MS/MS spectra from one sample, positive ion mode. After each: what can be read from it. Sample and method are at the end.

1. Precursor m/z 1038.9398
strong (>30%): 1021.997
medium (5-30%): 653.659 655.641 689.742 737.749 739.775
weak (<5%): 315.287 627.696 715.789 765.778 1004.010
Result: The ion is C67H124NO6+. A better scan would help confirm this. Much of the strong signal is not assigned to this ion. Retention 73.2 min.

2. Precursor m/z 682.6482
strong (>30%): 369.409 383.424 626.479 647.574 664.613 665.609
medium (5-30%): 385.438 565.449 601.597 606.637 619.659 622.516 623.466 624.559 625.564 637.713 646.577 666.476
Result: Best ion formula, uncertain: C46H84NO2+. Retention 73.3 min.

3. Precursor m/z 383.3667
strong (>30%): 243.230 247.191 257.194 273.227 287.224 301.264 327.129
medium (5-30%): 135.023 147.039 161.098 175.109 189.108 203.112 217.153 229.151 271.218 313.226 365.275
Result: The ion is C28H47+. A better scan would help confirm this. Much of the strong signal is not assigned to this ion. Retention 73.4 min.

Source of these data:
Sample origin: Mus musculus
Instrument: LTQ Orbitrap Velos
Method: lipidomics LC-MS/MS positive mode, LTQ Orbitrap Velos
Material: lung
Time: 7 days
Dataset: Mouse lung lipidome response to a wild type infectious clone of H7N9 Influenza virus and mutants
